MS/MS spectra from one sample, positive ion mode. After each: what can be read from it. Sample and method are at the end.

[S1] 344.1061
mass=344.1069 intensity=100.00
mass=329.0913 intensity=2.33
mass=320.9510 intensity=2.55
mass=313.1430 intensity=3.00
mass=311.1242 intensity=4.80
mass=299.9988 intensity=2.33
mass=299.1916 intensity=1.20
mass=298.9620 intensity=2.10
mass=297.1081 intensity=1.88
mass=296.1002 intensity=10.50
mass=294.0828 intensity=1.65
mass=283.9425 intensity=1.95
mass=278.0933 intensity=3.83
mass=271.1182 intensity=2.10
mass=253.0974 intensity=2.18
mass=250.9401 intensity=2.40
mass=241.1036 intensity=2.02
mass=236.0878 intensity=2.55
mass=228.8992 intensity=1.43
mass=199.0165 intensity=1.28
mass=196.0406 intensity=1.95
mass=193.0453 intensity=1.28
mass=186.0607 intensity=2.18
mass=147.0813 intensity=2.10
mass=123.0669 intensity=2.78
Losses from the precursor: CH4S to 296.1002. Ranked ion formulas (unconfirmed): C15H17F3N3OS+, score 0.68. Top candidate: [M+H]+ of C15H16F3N3OS. If C15H17F3N3OS+: main product ions: 294.0828 C14H11F3N3O+, 199.0165 C5H6F3N2OS+, 196.0406 C7H9F3NS+, 147.0813 C10H11O+. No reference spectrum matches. RT 158 s.

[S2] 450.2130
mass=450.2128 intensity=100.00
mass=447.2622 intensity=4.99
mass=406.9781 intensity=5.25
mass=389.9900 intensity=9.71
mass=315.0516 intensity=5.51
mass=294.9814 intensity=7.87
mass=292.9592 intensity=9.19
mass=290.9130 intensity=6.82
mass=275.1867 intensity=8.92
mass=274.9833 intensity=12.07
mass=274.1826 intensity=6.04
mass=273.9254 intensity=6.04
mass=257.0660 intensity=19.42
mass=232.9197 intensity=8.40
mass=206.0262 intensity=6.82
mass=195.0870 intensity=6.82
Best ion formula, uncertain: C23H32NO8+. A better scan would help confirm this. RT 136 s.

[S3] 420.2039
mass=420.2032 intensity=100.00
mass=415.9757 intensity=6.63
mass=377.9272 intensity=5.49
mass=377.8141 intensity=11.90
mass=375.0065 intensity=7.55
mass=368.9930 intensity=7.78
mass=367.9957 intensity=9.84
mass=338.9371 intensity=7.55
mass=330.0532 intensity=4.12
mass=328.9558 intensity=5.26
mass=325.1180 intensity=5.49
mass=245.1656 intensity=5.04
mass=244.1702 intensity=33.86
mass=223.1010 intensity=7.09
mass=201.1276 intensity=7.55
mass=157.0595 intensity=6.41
Best ion formula, uncertain: C22H30NO7+. A better scan would help confirm this. RT 129 s.

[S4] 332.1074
mass=332.1042 intensity=3.14 label=C16H18N3O3S+ (precursor)
mass=330.0940 intensity=4.14
mass=314.0978 intensity=4.65 label=C16H16N3O2S+ loss of H2O
mass=305.9907 intensity=7.04
mass=302.9646 intensity=2.51
mass=293.9450 intensity=5.40
mass=266.9251 intensity=3.64
mass=244.0722 intensity=4.14
mass=242.9449 intensity=3.77
mass=200.0625 intensity=3.27
mass=199.0524 intensity=4.40
mass=199.0235 intensity=3.89
mass=198.0590 intensity=100.00 label=C9H12NO2S+ from *S(=O)Cc1ncc(C)c(OC)c1C
mass=181.0525 intensity=3.27
mass=180.0506 intensity=7.54
mass=169.1080 intensity=4.52
mass=168.1005 intensity=16.33 label=C9H14NO2+
mass=166.0901 intensity=6.91
mass=152.0990 intensity=2.89
mass=151.0996 intensity=78.37
mass=136.0758 intensity=16.71 label=C8H10NO+ from *c1ncc(C)c(OC)c1C
mass=135.0571 intensity=11.93
mass=135.0074 intensity=7.04
mass=121.0916 intensity=5.78
mass=115.0884 intensity=3.77
Likely COc1c(C)cnc(CS(=O)c2nc3ccc(O)cc3[nH]2)c1C (C16H17N3O3S, [M+H]+). Likely class: Benzimidazoles. RT 145 s.
Possible structures for C16H17N3O3S [M+H]+ (probability): COc1c(C)cnc(CS(=O)c2nc3ccc(O)cc3[nH]2)c1C 0.72; COc1c(C)cnc(CS(=O)c2nc3c([nH]2)C=CCC3=O)c1C 0.03; something else 0.25

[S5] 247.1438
mass=189.0730 intensity=14.62
mass=188.0716 intensity=100.00 label=C11H10NO2+ loss of C3H9N
mass=147.0656 intensity=5.41
mass=146.0632 intensity=23.11
mass=135.0021 intensity=3.25
mass=121.9969 intensity=6.68
Ion formula C14H19N2O2+; adduct and structure open. A better scan would help confirm this. RT 123 s.

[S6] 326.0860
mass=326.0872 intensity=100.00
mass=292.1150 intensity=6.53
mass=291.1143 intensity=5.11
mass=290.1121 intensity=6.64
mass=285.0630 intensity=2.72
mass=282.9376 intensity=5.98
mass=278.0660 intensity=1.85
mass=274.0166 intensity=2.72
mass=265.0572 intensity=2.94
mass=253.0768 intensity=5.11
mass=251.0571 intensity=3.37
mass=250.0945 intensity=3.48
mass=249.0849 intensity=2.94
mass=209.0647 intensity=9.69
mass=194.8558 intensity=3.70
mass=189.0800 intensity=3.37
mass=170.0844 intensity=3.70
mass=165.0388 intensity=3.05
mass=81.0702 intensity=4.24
[M+H]+ of C18H13ClFN3; best candidate, uncertain: Midazolam, Cc1ncc2n1-c1ccc(Cl)cc1C(c1ccccc1F)=NC2. RT 183 s.

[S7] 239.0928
mass=239.0929 intensity=92.97 label=C12H15O5+ (precursor)
mass=221.0869 intensity=19.63
mass=204.1100 intensity=10.13
mass=193.0854 intensity=100.00 label=C11H13O3+ loss of CH2O2
mass=180.0737 intensity=33.13
mass=179.0692 intensity=80.37 label=C10H11O3+ loss of C2H4O2
mass=165.0550 intensity=12.57 label=C9H9O3+ loss of C3H6O2
mass=164.0880 intensity=11.35
mass=160.9270 intensity=4.91
mass=156.0395 intensity=8.28
mass=149.0908 intensity=7.06
mass=132.9640 intensity=13.20
Likely formula C12H14O5 ([M+H]+, ion C12H15O5+). A better scan would help confirm this. RT 162 s.
Possible structures for C12H14O5 [M+H]+ (probability): 3-carboxy-4-methyl-5-propylene-2-furanpropanoic acid, CC=Cc1oc(CCC(=O)O)c(C(=O)O)c1C 0.19; 3,4-dimethyl-5-carboxyethyl-2-furanacrylic acid, Cc1c(C=CC(=O)O)oc(CCC(=O)O)c1C 0.04; something else 0.77

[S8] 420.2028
mass=420.2013 intensity=100.00 label=C22H30NO7+ (precursor)
mass=394.9920 intensity=3.53
mass=375.0057 intensity=2.98
mass=374.9735 intensity=2.58
mass=290.9561 intensity=2.58
mass=244.1678 intensity=35.13 label=C16H22NO+
mass=227.1425 intensity=8.01 label=C16H19O+
mass=206.2255 intensity=4.89
mass=201.1311 intensity=4.48
mass=200.1129 intensity=2.58
mass=199.1107 intensity=5.16 label=C14H15O+
mass=198.9778 intensity=5.29
mass=153.0322 intensity=5.02
mass=132.9866 intensity=5.16
Best ion formula, uncertain: C22H30NO7+. A better scan would help confirm this. RT 131 s.
Possible structures for C22H29NO7 [M+H]+ (probability): O=C(O)C1OC(Oc2ccc3c(c2)C24CCCCC2C(C3)NCC4)C(O)C(O)C1O 0.25; O=C(O)C1OC(Oc2ccc3c(c2)C24CCNC(CC2)CC4CC3)C(O)C(O)C1O 0.05; something else 0.70

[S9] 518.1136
mass=518.1138 intensity=100.00 label=C24H22ClFN3O7+ (precursor)
mass=516.5594 intensity=3.01
mass=493.3564 intensity=3.29
mass=459.0167 intensity=3.15
mass=440.2022 intensity=2.33
mass=398.9999 intensity=5.07
mass=372.8179 intensity=3.15
mass=360.9669 intensity=4.52
mass=344.0734 intensity=17.26
mass=343.0712 intensity=3.15
mass=342.0755 intensity=17.13
mass=341.0988 intensity=5.34
mass=337.1353 intensity=2.60
mass=328.8644 intensity=3.15
mass=326.0621 intensity=16.16
mass=325.0736 intensity=25.88
mass=324.8669 intensity=7.12
mass=324.0706 intensity=89.99 label=C18H12ClFN3+
mass=314.0863 intensity=2.60
mass=300.1616 intensity=4.38
mass=297.0570 intensity=7.40
mass=289.0937 intensity=3.84
mass=288.0976 intensity=4.52
mass=277.0525 intensity=2.74
mass=262.0828 intensity=4.52
mass=261.0741 intensity=2.60
mass=251.7217 intensity=4.38
mass=203.0374 intensity=5.21
mass=196.0104 intensity=3.42
mass=172.9870 intensity=4.11
mass=168.0679 intensity=4.79
mass=163.0043 intensity=3.56
[M+H]+ of C24H21ClFN3O7; a weak lead is 1-hydroxymidazolam beta-glucuronide, O=C(O)C1OC(OCc2ncc3n2-c2ccc(Cl)cc2C(c2ccccc2F)=NC3)C(O)C(O)C1O or something close to it. Likely class: Benzodiazepines. RT 170 s.
Possible structures for C24H21ClFN3O7 [M+H]+ (probability): 1-hydroxymidazolam beta-glucuronide, O=C(O)C1OC(OCc2ncc3n2-c2ccc(Cl)cc2C(c2ccccc2F)=NC3)C(O)C(O)C1O 0.62; 4-hydroxymidazolam beta-glucuronide, Cc1ncc2n1-c1ccc(Cl)cc1C(c1ccccc1F)=NC2OC1OC(C(=O)O)C(O)C(O)C1O 0.05; something else 0.33

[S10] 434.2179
mass=434.2192 intensity=100.00 label=C23H32NO7+ (precursor)
mass=428.6861 intensity=0.82
mass=378.9926 intensity=0.79
mass=376.8969 intensity=1.23
mass=358.9835 intensity=1.03
mass=353.8521 intensity=0.82
mass=350.8871 intensity=0.62
mass=337.8128 intensity=1.30
mass=316.9112 intensity=1.09
mass=316.0678 intensity=0.89
mass=314.8933 intensity=1.06
mass=304.9063 intensity=0.55
mass=259.2441 intensity=1.03
mass=259.1875 intensity=3.80
mass=258.1854 intensity=25.17 label=C17H24NO+
mass=224.0518 intensity=1.30
mass=201.1328 intensity=1.78
mass=199.1082 intensity=1.16
mass=158.0623 intensity=0.89
mass=116.1485 intensity=1.37
mass=113.0366 intensity=1.30
Best ion formula, uncertain: C23H32NO7+. A better scan would help confirm this. RT 133 s.
Possible structures for C23H31NO7 [M+H]+ (probability): dextrorphan O-glucuronide, CN1CCC23CCCCC2C1Cc1ccc(OC2OC(C(=O)O)C(O)C(O)C2O)cc13 0.24; CN1CCC23CCC1CC2CCc1ccc(OC2OC(C(=O)O)C(O)C(O)C2O)cc13 0.03; something else 0.73

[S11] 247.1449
mass=247.1425 intensity=20.56 label=C14H19N2O2+ (precursor)
mass=190.0782 intensity=5.54
mass=189.0694 intensity=18.25
mass=188.0722 intensity=100.00 label=C11H10NO2+ loss of C3H9N
mass=187.9330 intensity=7.86
mass=160.0808 intensity=6.46
mass=155.0602 intensity=8.31
mass=147.0628 intensity=5.54
mass=146.0625 intensity=9.93
mass=145.0819 intensity=8.08
mass=132.0851 intensity=6.46
Ion formula C14H19N2O2+; adduct and structure open. A better scan would help confirm this. RT 121 s.

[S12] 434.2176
mass=434.2177 intensity=100.00 label=C23H32NO7+ (precursor)
mass=299.1727 intensity=0.61
mass=292.9723 intensity=0.69
mass=259.1897 intensity=11.04
mass=259.1568 intensity=0.69
mass=258.1859 intensity=29.79 label=C17H24NO+
mass=215.2379 intensity=0.65
mass=202.1293 intensity=1.36
mass=201.1265 intensity=4.27 label=C14H17O+
mass=200.1125 intensity=0.67
mass=199.1109 intensity=2.22 label=C14H15O+
mass=172.1176 intensity=0.75
mass=157.0703 intensity=0.75
[M+H]+ of C23H31NO7; a weak lead is dextrorphan O-glucuronide, CN1CCC23CCCCC2C1Cc1ccc(OC2OC(C(=O)O)C(O)C(O)C2O)cc13 or something close to it. Likely class: Morphinans. RT 131 s.
Possible structures for C23H31NO7 [M+H]+ (probability): dextrorphan O-glucuronide, CN1CCC23CCCCC2C1Cc1ccc(OC2OC(C(=O)O)C(O)C(O)C2O)cc13 0.67; C[N+]1(C2OC(C(=O)[O-])C(O)C(O)C2O)CCC23CCCCC2C1Cc1ccc(O)cc13 (in silico) 0.03; something else 0.30

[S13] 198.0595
mass=198.0597 intensity=100.00 label=C9H12NO2S+ (precursor)
mass=181.0526 intensity=50.59
mass=180.0476 intensity=67.97 label=C9H10NOS+ loss of H2O
mass=165.0226 intensity=10.67
mass=164.0154 intensity=8.54 label=C8H6NOS+ loss of CH6O
Likely formula C9H11NO2S ([M+H]+, ion C9H12NO2S+). RT 166 s.

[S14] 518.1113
mass=518.1116 intensity=100.00 label=C24H22ClFN3O7+ (precursor)
mass=516.1695 intensity=5.18
mass=515.2317 intensity=6.18
mass=498.0536 intensity=3.17
mass=483.0694 intensity=6.18
mass=480.0248 intensity=5.01
mass=472.8416 intensity=2.84
mass=462.9215 intensity=4.34
mass=430.8275 intensity=7.51
mass=429.9055 intensity=4.68
mass=429.0265 intensity=7.68 label=C20H11ClFN2O6+ loss of C4H11NO
mass=426.2674 intensity=2.67
mass=420.8443 intensity=4.34
mass=416.9881 intensity=4.34
mass=413.3695 intensity=5.51
mass=398.9724 intensity=4.34
mass=398.8969 intensity=3.34
mass=368.8425 intensity=2.84
mass=363.0338 intensity=3.17 label=C16H12ClN2O6+
mass=344.0923 intensity=12.68
mass=342.9915 intensity=3.84
mass=342.0821 intensity=27.71 label=C18H14ClFN3O+
mass=326.0692 intensity=21.88
mass=325.0707 intensity=19.20
mass=324.0722 intensity=51.07
mass=322.9558 intensity=5.34
mass=281.9984 intensity=5.68
mass=228.0352 intensity=7.51 label=C9H8ClFN3O+
mass=203.0354 intensity=12.52
mass=168.0703 intensity=11.52 label=C5H12ClFN3+
Likely formula C24H21ClFN3O7 ([M+H]+, ion C24H22ClFN3O7+). Likely class: Benzodiazepines. RT 172 s.
Possible structures for C24H21ClFN3O7 [M+H]+ (probability): 1-hydroxymidazolam beta-glucuronide, O=C(O)C1OC(OCc2ncc3n2-c2ccc(Cl)cc2C(c2ccccc2F)=NC3)C(O)C(O)C1O 0.39; 4-hydroxymidazolam beta-glucuronide, Cc1ncc2n1-c1ccc(Cl)cc1C(c1ccccc1F)=NC2OC1OC(C(=O)O)C(O)C(O)C1O 0.20; O=C(O)C1OC(OCc2cnc3n2-c2ccc(Cl)cc2C(c2ccccc2F)=NC3)C(O)C(O)C1O 0.10; something else 0.31

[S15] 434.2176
mass=434.2189 intensity=100.00 label=C23H32NO7+ (precursor)
mass=432.1572 intensity=1.20
mass=418.9224 intensity=1.99
mass=416.8279 intensity=3.19
mass=377.2649 intensity=1.20
mass=347.9105 intensity=3.12
mass=304.0716 intensity=1.93
mass=259.1909 intensity=15.00
mass=258.1853 intensity=50.15 label=C17H24NO+
mass=202.1284 intensity=2.32
mass=201.1284 intensity=4.18 label=C14H17O+
mass=199.1094 intensity=3.45 label=C14H15O+
[M+H]+ of C23H31NO7; a weak lead is dextrorphan O-glucuronide, CN1CCC23CCCCC2C1Cc1ccc(OC2OC(C(=O)O)C(O)C(O)C2O)cc13 or something close to it. Likely class: Morphinans. RT 130 s.
Possible structures for C23H31NO7 [M+H]+ (probability): dextrorphan O-glucuronide, CN1CCC23CCCCC2C1Cc1ccc(OC2OC(C(=O)O)C(O)C(O)C2O)cc13 0.67; C[N+]1(C2OC(C(=O)[O-])C(O)C(O)C2O)CCC23CCCCC2C1Cc1ccc(O)cc13 (in silico) 0.03; something else 0.30

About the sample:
Organism or sample type: Homo sapiens
Instrument: maXis
Preparation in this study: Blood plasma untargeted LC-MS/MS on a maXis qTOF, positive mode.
Sample: treatment: probe drugs (omeprazole, dextromethorphan, caffeine, midazolam); clinical group: after antibiotics; material: blood plasma; time: 120 min after dosing; method: LC-MS/MS positive mode maXis
Study: INN - Drug Metabolism Blood
Keywords: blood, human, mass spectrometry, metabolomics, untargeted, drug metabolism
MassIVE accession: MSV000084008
